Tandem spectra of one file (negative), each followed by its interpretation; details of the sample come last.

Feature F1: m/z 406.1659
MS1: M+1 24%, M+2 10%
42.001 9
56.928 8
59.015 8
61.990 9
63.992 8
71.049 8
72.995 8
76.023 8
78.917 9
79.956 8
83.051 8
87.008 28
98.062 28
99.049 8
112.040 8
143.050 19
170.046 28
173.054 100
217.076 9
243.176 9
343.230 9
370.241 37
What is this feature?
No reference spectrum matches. No formula scored well. Fragments with one fitting formula: 87.008 C3H3O3-, 72.995 C2HO3-, 59.015 C2H3O2-. Retention 341 s.

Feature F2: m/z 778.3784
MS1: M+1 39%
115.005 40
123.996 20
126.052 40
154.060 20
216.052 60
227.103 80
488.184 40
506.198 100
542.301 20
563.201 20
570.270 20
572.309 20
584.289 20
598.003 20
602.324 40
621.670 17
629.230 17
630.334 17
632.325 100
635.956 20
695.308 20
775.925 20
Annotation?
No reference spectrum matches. No formula scored well. Losses from the precursor: C6H10O4 to 632.325. Fragments with one fitting formula: 115.005 C4H3O4-. Retention 341 s.

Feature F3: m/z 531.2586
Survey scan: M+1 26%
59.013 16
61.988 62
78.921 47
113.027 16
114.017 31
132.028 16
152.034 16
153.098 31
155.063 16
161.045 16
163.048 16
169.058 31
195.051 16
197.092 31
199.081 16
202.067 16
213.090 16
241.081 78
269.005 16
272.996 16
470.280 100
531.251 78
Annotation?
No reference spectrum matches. No formula scored well. Fragments with one fitting formula: 59.013 C2H3O2-. Retention 342 s.

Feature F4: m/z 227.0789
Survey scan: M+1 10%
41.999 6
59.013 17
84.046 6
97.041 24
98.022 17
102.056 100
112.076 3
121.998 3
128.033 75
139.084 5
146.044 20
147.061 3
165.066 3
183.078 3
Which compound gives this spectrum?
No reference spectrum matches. No formula scored well. Fragments with one fitting formula: 102.056 C4H8NO2-, 59.013 C2H3O2-. Retention 343 s.

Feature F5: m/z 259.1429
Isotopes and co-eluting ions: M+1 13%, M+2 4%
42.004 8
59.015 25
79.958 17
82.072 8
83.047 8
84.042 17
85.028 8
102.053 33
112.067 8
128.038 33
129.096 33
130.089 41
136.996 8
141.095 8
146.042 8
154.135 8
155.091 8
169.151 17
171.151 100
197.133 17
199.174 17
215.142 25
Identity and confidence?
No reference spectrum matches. Tentative formulas, best first: C15H19N2O2- (36% of fragment height). Fragments with one fitting formula: 59.015 C2H3O2-. Retention 343 s.

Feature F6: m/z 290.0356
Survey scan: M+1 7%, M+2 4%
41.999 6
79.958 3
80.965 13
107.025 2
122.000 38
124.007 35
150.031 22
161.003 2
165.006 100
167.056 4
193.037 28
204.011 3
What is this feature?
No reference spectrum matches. No formula scored well. Retention 343 s.

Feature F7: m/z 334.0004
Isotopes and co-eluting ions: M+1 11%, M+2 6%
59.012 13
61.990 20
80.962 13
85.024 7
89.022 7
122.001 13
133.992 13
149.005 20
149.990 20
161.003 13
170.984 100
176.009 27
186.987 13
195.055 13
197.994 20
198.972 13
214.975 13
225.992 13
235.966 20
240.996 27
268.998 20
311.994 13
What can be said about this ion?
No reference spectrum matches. No formula scored well. Retention 343 s.

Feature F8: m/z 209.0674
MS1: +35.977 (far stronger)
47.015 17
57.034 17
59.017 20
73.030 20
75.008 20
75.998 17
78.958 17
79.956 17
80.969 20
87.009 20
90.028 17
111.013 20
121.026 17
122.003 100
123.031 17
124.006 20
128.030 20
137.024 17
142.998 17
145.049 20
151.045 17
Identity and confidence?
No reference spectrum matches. Tentative formulas, best first: C8H9N4O3- (48% of fragment height). Losses from the precursor: C6H10O5 to 47.015. Fragments with one fitting formula: 87.009 C3H3O3-, 75.008 C2H3O3-, 73.030 C3H5O2-, 57.034 C3H5O-. Retention 343 s.

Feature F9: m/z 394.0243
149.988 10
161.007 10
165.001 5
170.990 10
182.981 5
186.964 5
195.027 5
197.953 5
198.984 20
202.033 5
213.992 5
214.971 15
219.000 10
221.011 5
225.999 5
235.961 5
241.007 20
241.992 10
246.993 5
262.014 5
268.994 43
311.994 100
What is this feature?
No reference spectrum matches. Tentative formulas, best first: C16H13ClN3O5S- (100% of fragment height). Retention 343 s.

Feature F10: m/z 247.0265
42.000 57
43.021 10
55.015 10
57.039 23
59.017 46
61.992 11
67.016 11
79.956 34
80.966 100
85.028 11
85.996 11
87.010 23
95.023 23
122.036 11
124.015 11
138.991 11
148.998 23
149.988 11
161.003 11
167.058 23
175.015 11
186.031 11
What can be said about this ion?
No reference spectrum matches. No formula scored well. Fragments with one fitting formula: 87.010 C3H3O3-, 43.021 C2H3O-. Retention 344 s.

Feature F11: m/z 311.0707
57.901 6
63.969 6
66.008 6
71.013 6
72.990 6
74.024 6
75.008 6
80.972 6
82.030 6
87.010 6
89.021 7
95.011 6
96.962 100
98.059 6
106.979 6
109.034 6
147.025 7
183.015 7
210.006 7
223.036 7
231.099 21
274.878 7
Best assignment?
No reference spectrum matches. Tentative formulas, best first: C13H15N2O5S- (58% of fragment height). Fragments with one fitting formula: 87.010 C3H3O3-, 75.008 C2H3O3-, 74.024 C2H4NO2-, 71.013 C3H3O2-. Retention 344 s.

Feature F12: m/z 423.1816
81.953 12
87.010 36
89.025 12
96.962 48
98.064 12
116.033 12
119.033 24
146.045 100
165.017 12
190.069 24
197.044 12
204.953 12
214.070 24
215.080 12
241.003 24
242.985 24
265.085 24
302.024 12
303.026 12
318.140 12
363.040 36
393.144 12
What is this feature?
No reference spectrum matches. No formula scored well. Fragments with one fitting formula: 89.025 C3H5O3-, 87.010 C3H3O3-. Retention 344 s.

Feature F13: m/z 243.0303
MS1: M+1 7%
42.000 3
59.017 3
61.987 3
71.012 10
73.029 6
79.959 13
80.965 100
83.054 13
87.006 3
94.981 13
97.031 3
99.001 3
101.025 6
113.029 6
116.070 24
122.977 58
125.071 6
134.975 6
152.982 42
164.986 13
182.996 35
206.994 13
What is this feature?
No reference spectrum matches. No formula scored well. Losses from the precursor: C6H6 to 164.986. Fragments with one fitting formula: 73.029 C3H5O2-. Retention 345 s.

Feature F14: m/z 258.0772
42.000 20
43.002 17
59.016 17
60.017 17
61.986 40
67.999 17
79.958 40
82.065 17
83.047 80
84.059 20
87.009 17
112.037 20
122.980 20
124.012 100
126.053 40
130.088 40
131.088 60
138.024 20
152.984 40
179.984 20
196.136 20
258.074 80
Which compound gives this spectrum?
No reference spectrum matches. No formula scored well. Fragments with one fitting formula: 131.088 C10H11-, 87.009 C3H3O3-. Retention 345 s.

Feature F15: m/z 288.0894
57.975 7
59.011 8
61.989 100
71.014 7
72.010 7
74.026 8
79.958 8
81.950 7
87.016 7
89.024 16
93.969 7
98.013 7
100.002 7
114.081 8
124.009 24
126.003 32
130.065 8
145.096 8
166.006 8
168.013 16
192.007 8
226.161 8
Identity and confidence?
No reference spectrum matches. Tentative formulas, best first: C12H18NO5S- (64% of fragment height). Fragments with one fitting formula: 89.024 C3H5O3-, 74.026 C2H4NO2-, 72.010 C2H2NO2-, 71.014 C3H3O2-. Possible markers: 89.024 (lactate). Retention 345 s.

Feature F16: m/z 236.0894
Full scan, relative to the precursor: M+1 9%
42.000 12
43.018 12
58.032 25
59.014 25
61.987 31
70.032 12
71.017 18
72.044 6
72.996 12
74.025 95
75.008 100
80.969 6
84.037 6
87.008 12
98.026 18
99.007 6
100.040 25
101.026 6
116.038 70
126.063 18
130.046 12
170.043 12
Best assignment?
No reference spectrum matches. No formula scored well. Fragments with one fitting formula: 98.026 C4H4NO2-, 87.008 C3H3O3-, 75.008 C2H3O3-, 74.025 C2H4NO2-, 59.014 C2H3O2-, 43.018 C2H3O-. Possible markers: 74.025 (glycinate). Retention 346 s.

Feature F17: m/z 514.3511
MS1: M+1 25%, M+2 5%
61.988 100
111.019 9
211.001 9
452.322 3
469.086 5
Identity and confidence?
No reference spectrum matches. Tentative formulas, best first: C24H53NO8P- (85% of fragment height). Fragments with one fitting formula: 111.019 C4H3N2O2-. Retention 346 s.

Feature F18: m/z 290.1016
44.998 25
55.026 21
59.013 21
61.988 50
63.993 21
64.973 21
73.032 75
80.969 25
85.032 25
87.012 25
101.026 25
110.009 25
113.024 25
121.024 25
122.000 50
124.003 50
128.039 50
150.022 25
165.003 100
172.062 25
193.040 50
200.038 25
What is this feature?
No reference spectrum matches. No formula scored well. Fragments with one fitting formula: 59.013 C2H3O2-. Retention 346 s.

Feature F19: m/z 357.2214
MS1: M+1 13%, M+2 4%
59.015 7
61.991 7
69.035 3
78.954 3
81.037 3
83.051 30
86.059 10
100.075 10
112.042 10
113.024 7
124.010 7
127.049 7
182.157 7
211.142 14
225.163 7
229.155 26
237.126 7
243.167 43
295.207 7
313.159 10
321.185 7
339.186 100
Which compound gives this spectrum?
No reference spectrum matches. No formula scored well. Fragments with one fitting formula: 112.042 C5H6NO2-, 59.015 C2H3O2-. Retention 346 s.

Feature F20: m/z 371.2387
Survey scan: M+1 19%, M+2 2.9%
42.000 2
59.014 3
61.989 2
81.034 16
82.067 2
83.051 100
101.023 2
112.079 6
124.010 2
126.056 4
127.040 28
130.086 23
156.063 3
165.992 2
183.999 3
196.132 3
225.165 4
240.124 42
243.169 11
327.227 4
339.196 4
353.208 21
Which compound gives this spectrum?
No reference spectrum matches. No formula scored well. Fragments with one fitting formula: 112.079 C6H10NO-. Retention 346 s.

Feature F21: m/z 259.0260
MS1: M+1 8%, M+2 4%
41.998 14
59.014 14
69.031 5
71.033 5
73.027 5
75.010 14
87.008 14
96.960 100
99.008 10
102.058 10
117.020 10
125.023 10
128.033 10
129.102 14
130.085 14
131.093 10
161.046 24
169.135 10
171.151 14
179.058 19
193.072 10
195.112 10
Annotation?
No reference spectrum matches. No formula scored well. Fragments with one fitting formula: 102.058 C4H8NO2-, 75.010 C2H3O3-, 59.014 C2H3O2-. Retention 347 s.

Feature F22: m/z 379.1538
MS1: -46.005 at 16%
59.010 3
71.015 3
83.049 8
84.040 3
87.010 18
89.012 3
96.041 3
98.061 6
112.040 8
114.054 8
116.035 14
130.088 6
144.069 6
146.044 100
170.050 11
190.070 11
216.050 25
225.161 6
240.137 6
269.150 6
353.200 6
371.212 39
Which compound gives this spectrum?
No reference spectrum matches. No formula scored well. Fragments with one fitting formula: 116.035 C4H6NO3-, 87.010 C3H3O3-. Retention 347 s.

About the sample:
Organism or sample type: Haliotis discus hannai
Instrument: ABI Sciex 5600 TripleTOF
Study design: Juvenile Pacific abalone were acclimated at 10 °C or 30 °C for 62 days, then exposed to acute 31 °C heat stress. Hepatopancreas metabolomes were compared before and after heat exposure to study metabolic adaptation to heat.
Preparation in this study: Hepatopancreas of three pooled abalones ground in liquid nitrogen, extracted with methanol:acetonitrile:water 2:2:1, dried and reconstituted; HILIC UHPLC (BEH Amide) on TripleTOF 6600, positive and negative mode.
Sample: method: negative ion mode, HILIC; material: hepatopancreas; treatment: 31 °C acute heat for 3 hours; acclimation: 30 °C for 62 days
Project: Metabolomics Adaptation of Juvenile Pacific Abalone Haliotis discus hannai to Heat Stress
